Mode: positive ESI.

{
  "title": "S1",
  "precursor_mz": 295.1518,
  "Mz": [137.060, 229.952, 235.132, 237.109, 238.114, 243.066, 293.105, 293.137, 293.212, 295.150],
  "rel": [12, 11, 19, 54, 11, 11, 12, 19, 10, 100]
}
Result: Best ion formula, uncertain: C14H24NaO5+. Elutes at 13.5 min.

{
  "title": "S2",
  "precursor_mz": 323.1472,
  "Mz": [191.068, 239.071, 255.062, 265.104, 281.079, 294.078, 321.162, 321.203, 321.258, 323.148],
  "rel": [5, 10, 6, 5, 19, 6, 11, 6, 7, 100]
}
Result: Best ion formula, uncertain: C15H24NaO6+. The call may need more than this one scan. Elutes at 13.4 min.

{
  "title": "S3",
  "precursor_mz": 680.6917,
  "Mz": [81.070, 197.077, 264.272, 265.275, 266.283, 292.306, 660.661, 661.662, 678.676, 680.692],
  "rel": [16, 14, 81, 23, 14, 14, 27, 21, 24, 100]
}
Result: Best ion formula, uncertain: C44H90NO3+. Elutes at 13.4 min.

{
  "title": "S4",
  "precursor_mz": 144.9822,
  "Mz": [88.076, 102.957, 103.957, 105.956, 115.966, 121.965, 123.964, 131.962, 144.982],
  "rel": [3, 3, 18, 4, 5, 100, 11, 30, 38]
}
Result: Likely inorganic or metal-containing ion. (p = 0.80). Elutes at 13.5 min.

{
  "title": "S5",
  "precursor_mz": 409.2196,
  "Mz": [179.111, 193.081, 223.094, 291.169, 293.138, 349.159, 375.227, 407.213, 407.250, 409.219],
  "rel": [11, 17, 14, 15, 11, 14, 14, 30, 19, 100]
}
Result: Best ion formula, uncertain: C20H34NaO7+. The call may need more than this one scan. Elutes at 13.4 min.

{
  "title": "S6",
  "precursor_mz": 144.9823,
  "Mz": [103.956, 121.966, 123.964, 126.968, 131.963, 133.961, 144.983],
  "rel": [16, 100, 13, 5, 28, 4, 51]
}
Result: Likely inorganic or metal-containing ion. (p = 0.80). Elutes at 13.5 min.

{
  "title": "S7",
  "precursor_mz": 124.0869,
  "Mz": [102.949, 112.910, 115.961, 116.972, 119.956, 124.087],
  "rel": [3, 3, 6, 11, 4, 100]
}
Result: Best ion formula, uncertain: C6H10N3+. Elutes at 13.4 min.

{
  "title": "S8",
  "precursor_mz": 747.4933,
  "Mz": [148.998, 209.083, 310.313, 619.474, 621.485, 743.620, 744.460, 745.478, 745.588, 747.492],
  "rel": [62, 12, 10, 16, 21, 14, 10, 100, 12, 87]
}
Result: Composition C41H73NaO8P+; not identified further. This scan alone may not settle the call. Elutes at 13.4 min.

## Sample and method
Organism or sample type: Citrus sinensis
MS platform: maXis 4G
Preparation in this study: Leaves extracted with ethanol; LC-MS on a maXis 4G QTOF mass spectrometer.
Run details: method: maXis 4G LC-MS; material: leaf; extract: ethanol
Data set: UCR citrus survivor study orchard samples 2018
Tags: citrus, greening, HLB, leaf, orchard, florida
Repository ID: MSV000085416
